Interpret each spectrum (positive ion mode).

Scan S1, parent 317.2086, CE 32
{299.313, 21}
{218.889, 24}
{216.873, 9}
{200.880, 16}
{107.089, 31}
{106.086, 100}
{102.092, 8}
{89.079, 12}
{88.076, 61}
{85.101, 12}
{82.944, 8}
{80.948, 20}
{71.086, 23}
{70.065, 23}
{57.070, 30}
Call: Small ions: 106.086 C4H12NO2+, 102.092 C5H12NO+, 88.076 C4H10NO+, 85.101 C6H13+, 71.086 C5H11+, 70.065 C4H8N+, 57.070 C4H9+. The spectrum may be mixed. Observed at 15.2 min.

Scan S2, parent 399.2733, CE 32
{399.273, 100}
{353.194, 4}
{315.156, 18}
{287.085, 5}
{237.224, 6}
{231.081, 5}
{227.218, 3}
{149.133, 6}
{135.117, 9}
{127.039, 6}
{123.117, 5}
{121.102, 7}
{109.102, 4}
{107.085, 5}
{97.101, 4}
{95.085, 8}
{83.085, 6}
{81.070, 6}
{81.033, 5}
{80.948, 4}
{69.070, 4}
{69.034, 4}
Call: Composition C22H39O6+; not identified further. A better scan would help confirm this. Observed at 15.2 min.
Assigned peaks: 69.034 C4H5O+; 69.070 C5H9+; 81.033 C5H5O+; 81.070 C6H9+; 83.085 C6H11+; 95.085 C7H11+; 97.101 C7H13+; 107.085 C8H11+; 109.102 C8H13+; 121.102 C9H13+; 123.117 C9H15+; 127.039 C6H7O3+; 135.117 C10H15+; 149.133 C11H17+; 399.273 C22H39O6+ (precursor)

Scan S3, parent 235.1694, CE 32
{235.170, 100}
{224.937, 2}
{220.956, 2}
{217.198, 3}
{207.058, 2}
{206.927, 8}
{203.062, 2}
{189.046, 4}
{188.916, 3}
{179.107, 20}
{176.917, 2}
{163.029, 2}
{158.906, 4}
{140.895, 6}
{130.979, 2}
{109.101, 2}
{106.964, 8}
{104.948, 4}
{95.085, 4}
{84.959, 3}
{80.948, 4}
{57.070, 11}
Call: Composition C15H23O2+; not identified further. The spectrum may be mixed. Observed at 15.2 min.

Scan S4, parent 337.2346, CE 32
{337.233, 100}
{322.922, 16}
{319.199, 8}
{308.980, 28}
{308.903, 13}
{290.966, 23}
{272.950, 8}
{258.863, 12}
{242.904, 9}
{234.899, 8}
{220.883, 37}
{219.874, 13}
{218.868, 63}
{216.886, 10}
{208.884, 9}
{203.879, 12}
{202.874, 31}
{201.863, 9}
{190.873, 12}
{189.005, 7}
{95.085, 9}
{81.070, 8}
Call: Small ions: 95.085 C7H11+, 81.070 C6H9+. The spectrum may be mixed. Observed at 15.2 min.

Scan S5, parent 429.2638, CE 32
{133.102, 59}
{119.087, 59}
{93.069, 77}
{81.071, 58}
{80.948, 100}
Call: Best ion formula, uncertain: C26H37O5+. Observed at 15.2 min.

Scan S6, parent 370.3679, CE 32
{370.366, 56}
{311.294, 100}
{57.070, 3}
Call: Likely Choline stearate, CCCCCCCCCCCCCCCCCC(=O)OCC[N+](C)(C)C or a close isomer (C23H48NO2, [M]+). Class: Organonitrogen compounds. Observed at 15.2 min.
Candidates for C23H48NO2 [M]+, with the chance of each: Choline stearate, CCCCCCCCCCCCCCCCCC(=O)OCC[N+](C)(C)C (0.78); not listed (0.22)
Assigned peaks: 311.294 C20H39O2+; 370.366 C23H48NO2+ (precursor)

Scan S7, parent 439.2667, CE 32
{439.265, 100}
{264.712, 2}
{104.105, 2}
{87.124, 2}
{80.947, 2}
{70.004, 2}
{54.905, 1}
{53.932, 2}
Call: Best ion formula, uncertain: C22H40NaO7+. A better scan would help confirm this. Observed at 15.2 min.

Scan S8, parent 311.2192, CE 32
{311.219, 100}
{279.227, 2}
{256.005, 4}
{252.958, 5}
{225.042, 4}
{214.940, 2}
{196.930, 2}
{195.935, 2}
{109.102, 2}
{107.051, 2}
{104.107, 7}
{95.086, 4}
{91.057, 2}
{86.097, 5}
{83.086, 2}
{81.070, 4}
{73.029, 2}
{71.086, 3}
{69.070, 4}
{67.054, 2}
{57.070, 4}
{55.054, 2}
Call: Small ions: 109.102 C8H13+, 104.107 C5H14NO+, 95.086 C7H11+, 86.097 C5H12N+, 83.086 C6H11+, 81.070 C6H9+, 73.029 C3H5O2+, 71.086 C5H11+, 69.070 C5H9+, 67.054 C5H7+, 57.070 C4H9+, 55.054 C4H7+. Observed at 15.3 min.

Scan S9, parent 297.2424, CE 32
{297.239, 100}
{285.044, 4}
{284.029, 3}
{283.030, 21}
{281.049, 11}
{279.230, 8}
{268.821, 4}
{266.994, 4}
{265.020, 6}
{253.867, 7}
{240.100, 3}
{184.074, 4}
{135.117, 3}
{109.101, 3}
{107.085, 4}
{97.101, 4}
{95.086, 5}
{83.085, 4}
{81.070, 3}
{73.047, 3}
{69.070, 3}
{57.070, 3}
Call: Small ions: 135.117 C10H15+, 109.101 C8H13+, 107.085 C8H11+, 97.101 C7H13+, 95.086 C7H11+, 83.085 C6H11+, 81.070 C6H9+, 69.070 C5H9+, 57.070 C4H9+. The spectrum may be mixed. Observed at 15.3 min.

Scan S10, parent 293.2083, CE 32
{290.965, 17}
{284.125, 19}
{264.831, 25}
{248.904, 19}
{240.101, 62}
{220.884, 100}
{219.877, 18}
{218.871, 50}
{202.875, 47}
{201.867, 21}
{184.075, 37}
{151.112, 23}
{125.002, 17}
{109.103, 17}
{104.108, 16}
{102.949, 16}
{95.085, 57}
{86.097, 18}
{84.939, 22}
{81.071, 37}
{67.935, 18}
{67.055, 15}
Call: Reads as inorganic or metal-containing ion. A better scan would help confirm this. Observed at 15.3 min.

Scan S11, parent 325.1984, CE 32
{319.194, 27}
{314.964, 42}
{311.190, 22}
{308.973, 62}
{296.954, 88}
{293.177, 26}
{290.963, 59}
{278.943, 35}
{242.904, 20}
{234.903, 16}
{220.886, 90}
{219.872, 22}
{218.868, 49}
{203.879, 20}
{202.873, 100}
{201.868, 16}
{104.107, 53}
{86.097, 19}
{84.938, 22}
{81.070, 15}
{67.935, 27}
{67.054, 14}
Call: Small ions: 104.107 C5H14NO+, 86.097 C5H12N+, 81.070 C6H9+, 67.054 C5H7+. The spectrum may be mixed. Observed at 15.3 min.

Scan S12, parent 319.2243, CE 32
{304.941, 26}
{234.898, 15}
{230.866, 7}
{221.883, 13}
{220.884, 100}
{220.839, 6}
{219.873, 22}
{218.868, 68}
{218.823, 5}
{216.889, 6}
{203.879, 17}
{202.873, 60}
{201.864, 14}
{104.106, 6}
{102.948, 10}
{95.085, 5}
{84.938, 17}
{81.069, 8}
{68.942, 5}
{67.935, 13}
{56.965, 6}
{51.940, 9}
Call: Best ion formula, uncertain: C18H32NaO3+. This ion alone may not settle the call. Much of the strong signal is not assigned to this ion. Observed at 15.3 min.

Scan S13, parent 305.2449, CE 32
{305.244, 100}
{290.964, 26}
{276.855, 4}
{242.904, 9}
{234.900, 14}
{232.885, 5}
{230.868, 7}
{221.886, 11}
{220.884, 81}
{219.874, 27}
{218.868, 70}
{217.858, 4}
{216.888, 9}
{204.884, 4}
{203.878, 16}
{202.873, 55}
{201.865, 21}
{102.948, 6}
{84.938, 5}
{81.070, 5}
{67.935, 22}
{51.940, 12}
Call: Composition C18H34NaO2+; not identified further. This ion alone may not settle the call. Much of the strong signal is not assigned to this ion. The spectrum may be mixed. Observed at 15.3 min.

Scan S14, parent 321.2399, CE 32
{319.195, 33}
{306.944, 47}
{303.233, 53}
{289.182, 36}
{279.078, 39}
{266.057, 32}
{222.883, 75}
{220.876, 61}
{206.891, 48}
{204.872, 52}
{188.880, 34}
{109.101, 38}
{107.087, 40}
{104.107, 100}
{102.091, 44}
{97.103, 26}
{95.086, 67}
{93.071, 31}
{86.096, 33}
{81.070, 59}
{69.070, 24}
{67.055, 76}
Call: Small ions: 109.101 C8H13+, 104.107 C5H14NO+, 102.091 C5H12NO+, 95.086 C7H11+, 86.096 C5H12N+, 81.070 C6H9+, 69.070 C5H9+, 67.055 C5H7+. Observed at 15.3 min.

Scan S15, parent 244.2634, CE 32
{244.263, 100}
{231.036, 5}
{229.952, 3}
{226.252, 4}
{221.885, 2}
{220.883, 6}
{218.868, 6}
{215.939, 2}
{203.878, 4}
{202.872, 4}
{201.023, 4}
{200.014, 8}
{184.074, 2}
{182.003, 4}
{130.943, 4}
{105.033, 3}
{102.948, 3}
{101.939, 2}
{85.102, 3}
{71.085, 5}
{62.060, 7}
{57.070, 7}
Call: Ion C15H34NO+, likely [M+H]+ of C15H33NO; structure open. Observed at 15.3 min.

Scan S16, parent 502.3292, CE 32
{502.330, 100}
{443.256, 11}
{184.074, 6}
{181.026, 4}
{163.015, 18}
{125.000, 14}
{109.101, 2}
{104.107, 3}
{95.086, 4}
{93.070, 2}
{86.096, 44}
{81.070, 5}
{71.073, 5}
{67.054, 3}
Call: Ion C26H49NO6P+, likely [M+H]+ of C26H48NO6P; structure open. Class: Glycerophospholipids. Observed at 15.3 min.
Assigned peaks: 67.054 C5H7+; 81.070 C6H9+; 86.096 C5H12N+; 95.086 C7H11+; 104.107 C5H14NO+; 109.101 C8H13+; 125.000 C2H6O4P+; 163.015 C5H8O4P+; 181.026 C5H10O5P+; 184.074 C5H15NO4P+; 443.256 C23H40O6P+; 502.330 C26H49NO6P+ (precursor)

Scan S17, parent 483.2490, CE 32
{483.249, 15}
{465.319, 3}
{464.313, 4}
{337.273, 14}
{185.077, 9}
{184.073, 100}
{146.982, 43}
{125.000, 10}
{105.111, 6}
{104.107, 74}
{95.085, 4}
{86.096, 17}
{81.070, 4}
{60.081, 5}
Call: Small ions: 104.107 C5H14NO+, 86.096 C5H12N+. Observed at 15.3 min.

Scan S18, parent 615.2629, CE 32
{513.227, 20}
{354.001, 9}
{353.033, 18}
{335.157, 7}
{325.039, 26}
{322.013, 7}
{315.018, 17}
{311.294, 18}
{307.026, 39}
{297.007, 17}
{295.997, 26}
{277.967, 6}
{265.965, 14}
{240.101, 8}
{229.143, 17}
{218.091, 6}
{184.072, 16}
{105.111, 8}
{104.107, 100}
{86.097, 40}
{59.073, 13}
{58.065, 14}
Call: Small ions: 104.107 C5H14NO+, 86.097 C5H12N+, 58.065 C3H8N+. Observed at 15.3 min.

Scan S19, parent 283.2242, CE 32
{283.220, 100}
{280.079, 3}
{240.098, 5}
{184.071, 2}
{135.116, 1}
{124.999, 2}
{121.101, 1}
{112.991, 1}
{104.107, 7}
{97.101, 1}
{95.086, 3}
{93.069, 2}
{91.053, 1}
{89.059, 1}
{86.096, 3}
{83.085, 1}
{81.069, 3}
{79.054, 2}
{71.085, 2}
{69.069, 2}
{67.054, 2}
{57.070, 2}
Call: Small ions: 104.107 C5H14NO+, 83.085 C6H11+, 71.085 C5H11+, 69.069 C5H9+, 67.054 C5H7+, 57.070 C4H9+. Observed at 15.3 min.

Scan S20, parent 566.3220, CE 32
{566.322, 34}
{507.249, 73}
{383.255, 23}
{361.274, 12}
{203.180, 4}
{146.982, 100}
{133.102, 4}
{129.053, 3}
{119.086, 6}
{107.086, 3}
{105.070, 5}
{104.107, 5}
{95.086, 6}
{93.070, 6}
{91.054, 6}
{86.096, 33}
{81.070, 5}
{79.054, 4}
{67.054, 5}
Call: Ion C28H50NNaO7P+, likely [M+Na]+ of C28H50NO7P; structure open. Class: Glycerophospholipids. Observed at 15.3 min.
Assigned peaks: 67.054 C5H7+; 79.054 C6H7+; 81.070 C6H9+; 86.096 C5H12N+; 91.054 C7H7+; 93.070 C7H9+; 95.086 C7H11+; 104.107 C5H14NO+; 105.070 C8H9+; 119.086 C9H11+; 146.982 C2H5NaO4P+; 361.274 C23H37O3+; 507.249 C25H41NaO7P+; 566.322 C28H50NNaO7P+ (precursor)

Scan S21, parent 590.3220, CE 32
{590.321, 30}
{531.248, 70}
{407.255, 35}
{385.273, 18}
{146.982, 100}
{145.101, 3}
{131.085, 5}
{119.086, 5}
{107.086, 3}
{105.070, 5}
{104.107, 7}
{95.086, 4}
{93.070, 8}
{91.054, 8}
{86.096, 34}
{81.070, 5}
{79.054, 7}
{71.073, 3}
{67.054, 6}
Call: Tentatively the lipid LPC 22:6 (C30H50NO7P, [M+Na]+). Observed at 15.3 min.
Assigned peaks: 67.054 C5H7+; 79.054 C6H7+; 81.070 C6H9+; 86.096 C5H12N+; 91.054 C7H7+; 93.070 C7H9+; 104.107 C5H14NO+; 105.070 C8H9+; 119.086 C9H11+; 131.085 C10H11+; 146.982 C2H5NaO4P+; 531.248 C27H41NaO7P+; 590.321 C30H50NNaO7P+ (precursor)

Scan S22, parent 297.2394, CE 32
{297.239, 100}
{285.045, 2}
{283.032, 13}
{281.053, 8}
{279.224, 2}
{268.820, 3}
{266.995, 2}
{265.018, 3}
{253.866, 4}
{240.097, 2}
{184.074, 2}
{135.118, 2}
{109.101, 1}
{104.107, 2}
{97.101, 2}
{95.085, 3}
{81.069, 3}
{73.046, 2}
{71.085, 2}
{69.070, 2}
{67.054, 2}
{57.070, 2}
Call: Small ions: 104.107 C5H14NO+, 97.101 C7H13+, 95.085 C7H11+, 81.069 C6H9+, 71.085 C5H11+, 69.070 C5H9+, 67.054 C5H7+, 57.070 C4H9+. Observed at 15.3 min.

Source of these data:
Species: Homo sapiens
Instrument: Thermo Q Exactive HF-X Orbitrap
Material: NIST SRM 1950 blood plasma
Run type: standard
Sample: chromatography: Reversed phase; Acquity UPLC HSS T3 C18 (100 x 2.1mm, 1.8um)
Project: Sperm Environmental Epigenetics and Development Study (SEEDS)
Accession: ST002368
